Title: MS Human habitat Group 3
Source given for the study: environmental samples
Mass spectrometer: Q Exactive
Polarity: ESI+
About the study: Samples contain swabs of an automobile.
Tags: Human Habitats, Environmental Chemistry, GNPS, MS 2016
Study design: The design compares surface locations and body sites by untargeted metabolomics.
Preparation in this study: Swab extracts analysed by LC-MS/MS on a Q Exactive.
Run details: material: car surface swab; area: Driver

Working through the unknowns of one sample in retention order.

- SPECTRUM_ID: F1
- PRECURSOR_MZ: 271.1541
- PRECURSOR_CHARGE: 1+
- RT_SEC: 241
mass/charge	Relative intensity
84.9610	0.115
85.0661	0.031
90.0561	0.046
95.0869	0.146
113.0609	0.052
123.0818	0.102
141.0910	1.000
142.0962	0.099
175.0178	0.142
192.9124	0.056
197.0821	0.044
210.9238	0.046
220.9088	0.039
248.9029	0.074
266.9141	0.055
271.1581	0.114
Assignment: Ion formula probably C15H19N4O+. This spectrum alone may not be enough to confirm it.
Peak formulas, by exact mass: 197.0821 = C11H9N4+; 271.1581 = C15H19N4O+ (precursor)

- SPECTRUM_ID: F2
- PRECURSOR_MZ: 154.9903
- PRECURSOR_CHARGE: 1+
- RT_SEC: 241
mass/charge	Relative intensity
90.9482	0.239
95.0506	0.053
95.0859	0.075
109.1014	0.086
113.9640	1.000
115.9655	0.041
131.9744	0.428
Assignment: Likely iron adduct ion: FeC4H7N2O+.

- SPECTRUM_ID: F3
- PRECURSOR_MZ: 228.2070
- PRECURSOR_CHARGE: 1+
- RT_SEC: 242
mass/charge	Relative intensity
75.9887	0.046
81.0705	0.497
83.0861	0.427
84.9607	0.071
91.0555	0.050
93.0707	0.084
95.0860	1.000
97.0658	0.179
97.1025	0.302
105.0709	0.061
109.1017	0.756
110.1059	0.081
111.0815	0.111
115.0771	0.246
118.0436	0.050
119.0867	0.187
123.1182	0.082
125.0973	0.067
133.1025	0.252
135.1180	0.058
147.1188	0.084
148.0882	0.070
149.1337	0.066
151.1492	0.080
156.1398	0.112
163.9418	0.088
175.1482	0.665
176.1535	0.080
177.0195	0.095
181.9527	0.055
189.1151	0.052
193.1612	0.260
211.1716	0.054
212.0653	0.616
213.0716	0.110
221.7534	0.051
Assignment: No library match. Formula: undetermined. Fragments with one fitting formula: 151.1492 C11H19+, 109.1017 C8H13+, 95.0860 C7H11+, 83.0861 C6H11+, 81.0705 C6H9+.

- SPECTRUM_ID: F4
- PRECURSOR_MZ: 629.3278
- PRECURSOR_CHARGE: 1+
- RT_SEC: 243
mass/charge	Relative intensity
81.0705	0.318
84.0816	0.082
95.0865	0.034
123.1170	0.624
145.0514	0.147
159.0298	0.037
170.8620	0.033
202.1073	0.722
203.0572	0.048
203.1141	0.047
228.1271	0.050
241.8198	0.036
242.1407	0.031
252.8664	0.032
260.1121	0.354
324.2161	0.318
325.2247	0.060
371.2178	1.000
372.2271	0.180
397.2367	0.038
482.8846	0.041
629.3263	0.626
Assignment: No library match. Formula: undetermined. Fragments with one fitting formula: 145.0514 C7H5N4+, 123.1170 C9H15+, 84.0816 C5H10N+, 81.0705 C6H9+.

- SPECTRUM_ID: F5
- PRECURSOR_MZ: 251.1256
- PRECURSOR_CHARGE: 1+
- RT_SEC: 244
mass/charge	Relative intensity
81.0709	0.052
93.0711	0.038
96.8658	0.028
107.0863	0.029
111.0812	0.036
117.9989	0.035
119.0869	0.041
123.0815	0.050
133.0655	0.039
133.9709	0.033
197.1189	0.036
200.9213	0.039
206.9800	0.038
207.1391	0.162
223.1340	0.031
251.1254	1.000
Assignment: The ion is C12H20NaO4+. This ion alone may not settle the call.

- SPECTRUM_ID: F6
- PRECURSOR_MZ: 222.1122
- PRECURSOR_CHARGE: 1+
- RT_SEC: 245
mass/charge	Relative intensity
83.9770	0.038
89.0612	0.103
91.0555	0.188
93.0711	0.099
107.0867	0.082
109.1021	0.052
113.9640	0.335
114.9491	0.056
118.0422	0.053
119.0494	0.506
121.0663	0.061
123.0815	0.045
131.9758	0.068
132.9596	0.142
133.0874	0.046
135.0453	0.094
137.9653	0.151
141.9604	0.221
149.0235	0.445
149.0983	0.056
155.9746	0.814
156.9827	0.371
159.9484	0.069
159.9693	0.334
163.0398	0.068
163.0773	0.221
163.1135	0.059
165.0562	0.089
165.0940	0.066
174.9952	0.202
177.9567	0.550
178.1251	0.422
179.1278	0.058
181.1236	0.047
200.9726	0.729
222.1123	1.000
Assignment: The ion is C12H16NO3+. This scan alone may not settle the call. Some main peaks are unassigned, so the spectrum may be mixed.

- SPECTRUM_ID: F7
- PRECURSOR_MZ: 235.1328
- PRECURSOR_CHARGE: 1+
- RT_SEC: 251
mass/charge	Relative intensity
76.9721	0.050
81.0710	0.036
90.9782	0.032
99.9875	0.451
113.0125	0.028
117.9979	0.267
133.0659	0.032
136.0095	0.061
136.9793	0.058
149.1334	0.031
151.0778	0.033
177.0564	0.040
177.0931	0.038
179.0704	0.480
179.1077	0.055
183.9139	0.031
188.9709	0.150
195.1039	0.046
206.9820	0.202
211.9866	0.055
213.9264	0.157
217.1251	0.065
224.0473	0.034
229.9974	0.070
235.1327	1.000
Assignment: Ion formula probably C14H19O3+.

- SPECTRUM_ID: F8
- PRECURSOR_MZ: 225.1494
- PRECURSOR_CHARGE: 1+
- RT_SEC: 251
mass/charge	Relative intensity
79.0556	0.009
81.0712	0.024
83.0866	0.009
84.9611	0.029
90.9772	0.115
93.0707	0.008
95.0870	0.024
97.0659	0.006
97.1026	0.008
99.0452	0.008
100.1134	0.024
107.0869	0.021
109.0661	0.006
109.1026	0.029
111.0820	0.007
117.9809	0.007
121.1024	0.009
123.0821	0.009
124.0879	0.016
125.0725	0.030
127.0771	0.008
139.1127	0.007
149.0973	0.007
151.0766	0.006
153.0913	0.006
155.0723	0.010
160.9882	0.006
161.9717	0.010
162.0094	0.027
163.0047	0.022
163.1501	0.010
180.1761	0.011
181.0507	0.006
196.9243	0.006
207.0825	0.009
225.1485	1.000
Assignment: Ion formula probably C13H21O3+. May be an in-source fragment.
